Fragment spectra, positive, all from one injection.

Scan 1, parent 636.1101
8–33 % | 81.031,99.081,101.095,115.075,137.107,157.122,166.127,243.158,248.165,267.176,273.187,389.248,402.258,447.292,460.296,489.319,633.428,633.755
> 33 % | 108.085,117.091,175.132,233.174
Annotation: Small ions: 137.107 C8H13N2+, 117.091 C6H13O2+, 115.075 C6H11O2+, 99.081 C6H11O+. Retention time: 9.1 min.

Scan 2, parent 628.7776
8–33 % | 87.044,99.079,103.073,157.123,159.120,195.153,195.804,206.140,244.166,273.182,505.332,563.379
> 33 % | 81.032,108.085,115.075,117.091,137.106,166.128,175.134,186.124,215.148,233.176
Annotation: Small ions: 157.123 C9H17O2+, 117.091 C6H13O2+, 115.075 C6H11O2+, 87.044 C4H7O2+. Retention time: 9.1 min.

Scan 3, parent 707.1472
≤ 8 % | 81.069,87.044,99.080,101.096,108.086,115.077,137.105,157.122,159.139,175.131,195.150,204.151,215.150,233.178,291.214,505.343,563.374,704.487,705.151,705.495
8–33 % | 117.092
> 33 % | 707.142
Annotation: Small ions: 157.122 C9H17O2+, 101.096 C6H13O+, 87.044 C4H7O2+, 81.069 C6H9+. Retention time: 9.1 min.

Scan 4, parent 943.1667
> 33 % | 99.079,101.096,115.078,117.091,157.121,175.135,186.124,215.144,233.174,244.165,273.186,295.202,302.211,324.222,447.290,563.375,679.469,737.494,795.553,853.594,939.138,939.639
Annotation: Small ions: 117.091 C6H13O2+, 101.096 C6H13O+. Retention time: 9.1 min.

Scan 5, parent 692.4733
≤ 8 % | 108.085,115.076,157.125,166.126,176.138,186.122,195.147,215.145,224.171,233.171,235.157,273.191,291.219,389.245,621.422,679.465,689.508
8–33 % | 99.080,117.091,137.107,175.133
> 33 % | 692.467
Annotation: Small ions: 137.107 C8H13N2+, 117.091 C6H13O2+, 99.080 C6H11O+. Retention time: 9.1 min.

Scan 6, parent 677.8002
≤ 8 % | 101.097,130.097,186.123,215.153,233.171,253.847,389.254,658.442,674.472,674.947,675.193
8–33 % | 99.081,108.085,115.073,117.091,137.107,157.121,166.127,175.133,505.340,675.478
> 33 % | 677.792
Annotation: Small ions: 137.107 C8H13N2+, 130.097 C5H12N3O+, 117.091 C6H13O2+, 99.081 C6H11O+. Retention time: 9.1 min.

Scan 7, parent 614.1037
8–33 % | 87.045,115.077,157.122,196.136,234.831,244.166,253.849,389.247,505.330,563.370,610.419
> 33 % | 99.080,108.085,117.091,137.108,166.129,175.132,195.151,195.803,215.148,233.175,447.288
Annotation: Small ions: 157.122 C9H17O2+, 137.108 C8H13N2+, 117.091 C6H13O2+, 99.080 C6H11O+. Retention time: 9.1 min.

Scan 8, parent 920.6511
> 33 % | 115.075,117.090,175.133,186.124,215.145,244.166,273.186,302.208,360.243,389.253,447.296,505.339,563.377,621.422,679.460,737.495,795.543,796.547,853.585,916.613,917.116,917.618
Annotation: No confident match or formula. Retention time: 9.1 min.

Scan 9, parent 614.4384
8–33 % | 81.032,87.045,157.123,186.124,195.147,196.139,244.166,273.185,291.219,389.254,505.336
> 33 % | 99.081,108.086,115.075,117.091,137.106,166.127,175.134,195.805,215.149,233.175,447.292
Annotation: Small ions: 157.123 C9H17O2+, 115.075 C6H11O2+, 99.081 C6H11O+, 87.045 C4H7O2+. Retention time: 9.2 min.

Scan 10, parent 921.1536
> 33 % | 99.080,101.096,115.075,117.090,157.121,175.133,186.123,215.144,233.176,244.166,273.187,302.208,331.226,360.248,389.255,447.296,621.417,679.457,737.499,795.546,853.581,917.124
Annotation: Small ions: 101.096 C6H13O+, 99.080 C6H11O+. Retention time: 9.2 min.

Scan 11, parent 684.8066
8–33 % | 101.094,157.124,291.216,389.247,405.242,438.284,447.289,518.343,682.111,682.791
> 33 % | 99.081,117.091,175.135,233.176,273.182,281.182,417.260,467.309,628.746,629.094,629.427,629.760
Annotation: Small ions: 117.091 C6H13O2+, 99.081 C6H11O+. Retention time: 9.2 min.

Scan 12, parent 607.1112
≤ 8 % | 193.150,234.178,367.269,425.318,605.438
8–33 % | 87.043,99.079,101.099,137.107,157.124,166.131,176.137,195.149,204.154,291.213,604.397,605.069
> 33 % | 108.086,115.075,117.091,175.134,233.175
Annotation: Small ions: 137.107 C8H13N2+, 117.091 C6H13O2+, 115.075 C6H11O2+, 87.043 C4H7O2+. Retention time: 9.2 min.

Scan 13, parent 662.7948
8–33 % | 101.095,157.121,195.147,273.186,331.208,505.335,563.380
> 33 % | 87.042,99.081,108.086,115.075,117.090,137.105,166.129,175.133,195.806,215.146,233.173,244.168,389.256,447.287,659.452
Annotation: Small ions: 115.075 C6H11O2+. Retention time: 9.2 min.

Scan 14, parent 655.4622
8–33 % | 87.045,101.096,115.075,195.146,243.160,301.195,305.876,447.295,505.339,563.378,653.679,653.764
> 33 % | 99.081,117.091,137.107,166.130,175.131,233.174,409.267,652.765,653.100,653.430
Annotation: Small ions: 137.107 C8H13N2+, 117.091 C6H13O2+, 115.075 C6H11O2+, 101.096 C6H13O+. Retention time: 9.2 min.

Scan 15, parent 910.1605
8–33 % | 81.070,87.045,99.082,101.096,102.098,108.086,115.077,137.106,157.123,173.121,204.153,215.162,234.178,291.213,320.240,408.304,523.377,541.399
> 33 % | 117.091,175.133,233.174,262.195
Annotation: Small ions: 117.091 C6H13O2+, 81.070 C6H9+. Retention time: 9.2 min.

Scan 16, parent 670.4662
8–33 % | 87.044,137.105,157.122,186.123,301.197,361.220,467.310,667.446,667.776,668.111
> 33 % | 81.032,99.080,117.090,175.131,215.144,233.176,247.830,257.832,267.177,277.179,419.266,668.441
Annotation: Small ions: 157.122 C9H17O2+, 87.044 C4H7O2+. Retention time: 9.2 min.

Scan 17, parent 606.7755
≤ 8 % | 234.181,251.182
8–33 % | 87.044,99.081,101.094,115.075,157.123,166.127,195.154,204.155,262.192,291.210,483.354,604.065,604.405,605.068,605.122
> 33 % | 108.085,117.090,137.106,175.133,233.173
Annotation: Small ions: 115.075 C6H11O2+, 99.081 C6H11O+, 87.044 C4H7O2+. Retention time: 9.2 min.

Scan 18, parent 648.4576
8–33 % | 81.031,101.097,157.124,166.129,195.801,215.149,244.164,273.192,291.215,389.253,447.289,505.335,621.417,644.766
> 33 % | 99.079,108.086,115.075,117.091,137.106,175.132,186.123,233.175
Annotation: Small ions: 117.091 C6H13O2+. Retention time: 9.2 min.

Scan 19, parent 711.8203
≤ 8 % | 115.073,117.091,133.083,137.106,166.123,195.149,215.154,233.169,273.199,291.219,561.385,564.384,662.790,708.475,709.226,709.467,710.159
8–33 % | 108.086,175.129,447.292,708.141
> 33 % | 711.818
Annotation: Small ions: 137.106 C8H13N2+, 117.091 C6H13O2+. Retention time: 9.2 min.

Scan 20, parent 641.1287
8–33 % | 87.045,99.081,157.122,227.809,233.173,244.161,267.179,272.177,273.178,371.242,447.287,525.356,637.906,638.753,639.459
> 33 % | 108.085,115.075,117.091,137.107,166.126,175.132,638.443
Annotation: Small ions: 157.122 C9H17O2+, 137.107 C8H13N2+, 117.091 C6H13O2+, 99.081 C6H11O+, 87.045 C4H7O2+. Retention time: 9.3 min.

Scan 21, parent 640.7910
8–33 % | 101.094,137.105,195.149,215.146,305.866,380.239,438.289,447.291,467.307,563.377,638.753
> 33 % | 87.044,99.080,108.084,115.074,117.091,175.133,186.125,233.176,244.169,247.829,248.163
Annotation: Small ions: 117.091 C6H13O2+, 99.080 C6H11O+, 87.044 C4H7O2+. Retention time: 9.3 min.

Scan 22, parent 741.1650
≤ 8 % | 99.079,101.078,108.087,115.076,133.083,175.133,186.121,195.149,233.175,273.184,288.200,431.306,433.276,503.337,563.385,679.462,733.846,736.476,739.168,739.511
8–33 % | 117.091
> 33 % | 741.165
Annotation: Small ions: 117.091 C6H13O2+, 115.076 C6H11O2+. Retention time: 9.3 min.
